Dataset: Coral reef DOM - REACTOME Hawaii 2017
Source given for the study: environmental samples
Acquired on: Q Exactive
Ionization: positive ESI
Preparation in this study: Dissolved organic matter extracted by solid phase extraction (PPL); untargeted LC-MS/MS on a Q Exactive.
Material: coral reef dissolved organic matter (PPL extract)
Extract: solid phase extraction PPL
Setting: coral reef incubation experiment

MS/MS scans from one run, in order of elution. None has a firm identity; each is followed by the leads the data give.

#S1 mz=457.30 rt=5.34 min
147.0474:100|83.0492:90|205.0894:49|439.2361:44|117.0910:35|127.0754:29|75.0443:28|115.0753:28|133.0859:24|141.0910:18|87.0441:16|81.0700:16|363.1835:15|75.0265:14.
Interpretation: Low-mass fragments fit 141.0910 C8H13O2+, 133.0859 C6H13O3+, 127.0754 C7H11O2+, 117.0910 C6H13O2+, 115.0753 C6H11O2+, 87.0441 C4H7O2+, 83.0492 C5H7O+, 81.0700 C6H9+, 75.0443 C3H7O2+. Often a marker: 133.0859 (polyethylene glycol unit); isomers are possible.

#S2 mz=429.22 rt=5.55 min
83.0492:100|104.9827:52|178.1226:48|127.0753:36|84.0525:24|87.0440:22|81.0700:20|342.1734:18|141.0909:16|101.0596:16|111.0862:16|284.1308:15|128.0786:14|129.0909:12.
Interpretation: Low-mass fragments fit 141.0909 C8H13O2+, 129.0909 C7H13O2+, 127.0753 C7H11O2+, 101.0596 C5H9O2+, 87.0440 C4H7O2+, 83.0492 C5H7O+, 81.0700 C6H9+.

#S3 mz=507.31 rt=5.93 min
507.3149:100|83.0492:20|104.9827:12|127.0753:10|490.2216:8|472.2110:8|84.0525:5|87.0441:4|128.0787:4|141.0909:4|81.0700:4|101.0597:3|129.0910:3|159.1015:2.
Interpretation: Low-mass fragments fit 159.1015 C8H15O3+, 141.0909 C8H13O2+, 129.0910 C7H13O2+, 127.0753 C7H11O2+, 101.0597 C5H9O2+, 87.0441 C4H7O2+, 83.0492 C5H7O+, 81.0700 C6H9+.

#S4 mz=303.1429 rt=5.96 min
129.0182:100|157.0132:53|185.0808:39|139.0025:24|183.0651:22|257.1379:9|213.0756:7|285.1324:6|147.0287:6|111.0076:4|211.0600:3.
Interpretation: Low-mass fragments fit 157.0132 C6H5O5+, 147.0287 C5H7O5+, 129.0182 C5H5O4+.

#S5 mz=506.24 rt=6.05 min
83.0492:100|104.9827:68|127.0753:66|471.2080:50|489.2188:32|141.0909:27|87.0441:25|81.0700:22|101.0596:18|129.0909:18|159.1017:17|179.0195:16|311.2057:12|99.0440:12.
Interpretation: Low-mass fragments fit 159.1017 C8H15O3+, 141.0909 C8H13O2+, 129.0909 C7H13O2+, 127.0753 C7H11O2+, 101.0596 C5H9O2+, 99.0440 C5H7O2+, 87.0441 C4H7O2+, 83.0492 C5H7O+, 81.0700 C6H9+.

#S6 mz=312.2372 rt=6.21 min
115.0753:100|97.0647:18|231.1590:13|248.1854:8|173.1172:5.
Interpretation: Low-mass fragments fit 97.0647 C6H9O+.

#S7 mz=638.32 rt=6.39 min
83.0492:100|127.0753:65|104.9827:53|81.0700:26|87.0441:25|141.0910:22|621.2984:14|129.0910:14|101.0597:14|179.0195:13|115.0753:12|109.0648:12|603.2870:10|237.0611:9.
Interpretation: Low-mass fragments fit 141.0910 C8H13O2+, 129.0910 C7H13O2+, 127.0753 C7H11O2+, 115.0753 C6H11O2+, 109.0648 C7H9O+, 101.0597 C5H9O2+, 87.0441 C4H7O2+, 83.0492 C5H7O+, 81.0700 C6H9+.

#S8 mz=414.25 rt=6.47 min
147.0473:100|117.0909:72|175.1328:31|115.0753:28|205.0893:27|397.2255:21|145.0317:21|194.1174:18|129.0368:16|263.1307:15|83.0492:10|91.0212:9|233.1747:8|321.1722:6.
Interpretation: Low-mass fragments fit 117.0909 C6H13O2+, 115.0753 C6H11O2+, 83.0492 C5H7O+.
